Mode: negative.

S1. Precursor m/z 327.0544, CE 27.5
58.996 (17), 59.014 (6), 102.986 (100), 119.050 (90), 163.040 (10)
Ion formula probably C14H15O7S-. Estimated probability 0.61.
Fragment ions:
58.996: C2H3S-
59.014: C2H3O2-
102.986: C3H3O2S-
119.050: C8H7O-
163.040: C9H7O3- loss of C5H8O4S

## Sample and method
Study organism: Sagittaria trifolia
MS platform: Q Exactive
Study: Reference metabolome of Sagittaria trifolia, several tissues, redundant spectra removed
